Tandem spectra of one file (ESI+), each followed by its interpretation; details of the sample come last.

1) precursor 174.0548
146.0599 | 999 <C9H8NO+ (loss of CO)>; 174.0548 | 945 <C10H8NO2+ (precursor)>; 139.0752 | 264; 157.0858 | 235; 111.0807 | 107; 93.0703 | 97; 97.0652 | 92; 79.0548 | 27; 121.0649 | 25; 128.0492 | 16
Interpretation: Tentatively 2-quinolinecarboxylic acid, O=C(O)c1ccc2ccccc2n1 or a related isomer (C10H7NO2, [M+H]+). Confidence 0.51. Eluted at 142 s.
Ranked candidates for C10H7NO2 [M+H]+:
  2-quinolinecarboxylic acid, O=C(O)c1ccc2ccccc2n1 (0.45)
  something else (0.55)

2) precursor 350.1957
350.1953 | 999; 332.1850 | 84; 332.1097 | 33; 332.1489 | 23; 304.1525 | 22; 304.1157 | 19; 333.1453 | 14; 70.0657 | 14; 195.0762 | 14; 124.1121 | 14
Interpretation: Tentative composition C19H28NO5+. Eluted at 145 s.

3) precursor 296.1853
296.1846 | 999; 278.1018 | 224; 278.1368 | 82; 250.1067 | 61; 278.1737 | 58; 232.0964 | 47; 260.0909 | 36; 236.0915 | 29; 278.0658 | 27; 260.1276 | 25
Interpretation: Tentative composition C16H26NO4+. Eluted at 146 s.

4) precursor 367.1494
367.1500 | 999 <C17H23N2O7+ (precursor)>; 349.1414 | 427; 87.0445 | 157 <C4H7O2+>; 335.1241 | 141 <C16H19N2O6+ (loss of CH4O)>; 111.0442 | 140 <C6H7O2+>; 303.1222 | 137; 89.0602 | 135 <C4H9O2+>; 303.0846 | 131; 69.0341 | 123 <C4H5O+>; 349.1038 | 116
Interpretation: Tentative composition C17H23N2O7+. Confidence 0.83. Eluted at 154 s.

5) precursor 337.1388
337.1397 | 999 <C16H21N2O6+ (precursor)>; 319.1299 | 328 <C16H19N2O5+ (loss of H2O)>; 305.1132 | 112 <C15H17N2O5+ (loss of CH4O)>; 319.1656 | 112; 305.1489 | 93; 291.1353 | 90 <C15H19N2O4+ (loss of CH2O2)>; 273.1102 | 77; 287.1023 | 73; 301.1208 | 70; 166.0498 | 70 <C8H8NO3+ (loss of C8H13NO3)>
Interpretation: C16H21N2O6+; most likely C16H20N2O6 as [M+H]+. No structure assigned. Confidence 0.82. Eluted at 154 s.

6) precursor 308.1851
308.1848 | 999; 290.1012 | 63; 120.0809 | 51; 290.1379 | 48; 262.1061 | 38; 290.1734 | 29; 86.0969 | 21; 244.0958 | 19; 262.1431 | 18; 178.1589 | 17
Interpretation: Tentative composition C17H26NO4+. Eluted at 155 s.

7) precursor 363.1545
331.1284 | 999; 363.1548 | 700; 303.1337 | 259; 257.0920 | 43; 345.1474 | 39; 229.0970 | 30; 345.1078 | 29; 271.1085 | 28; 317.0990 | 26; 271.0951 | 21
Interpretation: C18H23N2O6+; most likely C18H22N2O6 as [M+H]+. No structure assigned. Eluted at 156 s.

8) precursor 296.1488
296.1487 | 999 <C15H22NO5+ (precursor)>; 250.1434 | 239 <C14H20NO3+ (loss of CH2O2)>; 165.0909 | 146 <C10H13O2+ (loss of C5H9NO3)>; 149.0960 | 119 <C10H13O+ (loss of C5H9NO4)>; 238.1070 | 104 <C12H16NO4+ (loss of C3H6O)>; 191.1064 | 84 <C12H15O2+ (loss of C3H7NO3)>; 208.1330 | 80 <C12H18NO2+ (loss of C3H4O3)>; 192.1017 | 66 <C11H14NO2+ (loss of C4H8O3)>; 74.0242 | 60 <C2H4NO2+>; 223.1326 | 41 <C13H19O3+ (loss of C2H3NO2)>
Interpretation: C15H22NO5+; most likely C15H21NO5 as [M+H]+. No structure assigned. Confidence 0.89. Eluted at 157 s.

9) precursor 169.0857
127.0754 | 999 <C7H11O2+ (loss of C2H2O)>; 169.0857 | 938 <C9H13O3+ (precursor)>; 109.0650 | 399 <C7H9O+ (loss of C2H4O2)>; 151.0752 | 358 <C9H11O2+ (loss of H2O)>; 123.0805 | 317 <C8H11O+ (loss of CH2O2)>; 141.0909 | 265 <C8H13O2+ (loss of CO)>; 81.0704 | 170 <C6H9+ (loss of C3H4O3)>; 99.0444 | 106 <C5H7O2+ (loss of C4H6O)>; 95.0859 | 86 <C7H11+ (loss of C2H2O3)>; 95.0495 | 77 <C6H7O+ (loss of C3H6O2)>
Interpretation: Composition C9H13O3+; not identified further. A better scan would help confirm this. Confidence 0.98. Eluted at 159 s.
Ranked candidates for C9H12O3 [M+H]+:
  3-methyl-2-(3-oxobutyl)-2H-furan-5-one, CC(=O)CCC1OC(=O)C=C1C (0.17)
  Epoxyoxophorone, CC1(C)CC(=O)C2OC2(C)C1=O (0.04)
  2-(3-oxobutyl)cyclopentane-1,3-dione, CC(=O)CCC1C(=O)CCC1=O (0.03)
  something else (0.76)

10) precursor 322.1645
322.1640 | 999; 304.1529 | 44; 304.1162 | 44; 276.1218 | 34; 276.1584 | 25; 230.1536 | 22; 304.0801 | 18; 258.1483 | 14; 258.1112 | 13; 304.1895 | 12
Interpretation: Tentative composition C17H24NO5+. A better scan would help confirm this. Eluted at 160 s.

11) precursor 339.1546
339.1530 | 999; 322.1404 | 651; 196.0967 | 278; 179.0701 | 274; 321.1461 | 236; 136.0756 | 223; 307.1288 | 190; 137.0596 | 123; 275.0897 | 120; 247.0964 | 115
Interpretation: Losses from the precursor: H2O to 321.1461, CH4O to 307.1288, C8H13NO5 to 136.0756. Small ions: 136.0756 C8H10NO+. Eluted at 161 s.

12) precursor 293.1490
293.1490 | 999 <C15H21N2O4+ (precursor)>; 275.1387 | 165 <C15H19N2O3+ (loss of H2O)>; 261.1228 | 80; 275.1023 | 68; 247.0957 | 36; 233.1280 | 35; 247.1075 | 32 <C13H15N2O3+ (loss of C2H6O)>; 217.1332 | 29 <C13H17N2O+ (loss of C2H4O3)>; 247.1437 | 28 <C14H19N2O2+ (loss of CH2O2)>; 276.1223 | 28
Interpretation: C15H21N2O4+; most likely C15H20N2O4 as [M+H]+. No structure assigned. Confidence 0.82. Eluted at 162 s.

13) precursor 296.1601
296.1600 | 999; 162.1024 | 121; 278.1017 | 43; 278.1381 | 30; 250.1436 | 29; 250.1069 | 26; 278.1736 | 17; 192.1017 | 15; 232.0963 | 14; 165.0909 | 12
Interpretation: Tentative composition C14H22N3O4+. This ion alone may not settle the call. Eluted at 164 s.

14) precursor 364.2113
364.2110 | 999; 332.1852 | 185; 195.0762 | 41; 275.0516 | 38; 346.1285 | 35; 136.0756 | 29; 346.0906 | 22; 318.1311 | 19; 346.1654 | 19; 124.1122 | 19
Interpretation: Tentative composition C20H30NO5+. Eluted at 164 s.

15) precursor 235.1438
203.1176 | 999 <C12H15N2O+ (loss of CH4O)>; 235.1434 | 533 <C13H19N2O2+ (precursor)>; 217.1331 | 38; 217.0967 | 35; 175.1228 | 34; 189.0909 | 25; 188.0942 | 18; 175.0753 | 15; 137.0457 | 15; 161.0959 | 14
Interpretation: C13H19N2O2+; most likely C13H18N2O2 as [M+H]+. No structure assigned. Confidence 0.74. Eluted at 165 s.

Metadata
Source given for the study: environmental samples
Instrument: QExactive+
Run details: material: seawater DOM extract (SPE PPL) mixed with algal extract; treatment: DOM plus high algal extract (45 ug)
Data set: DOM LCMS Interlab Ring Trial - Lab 9
Tags: Interlab DOM LCMS ring trial
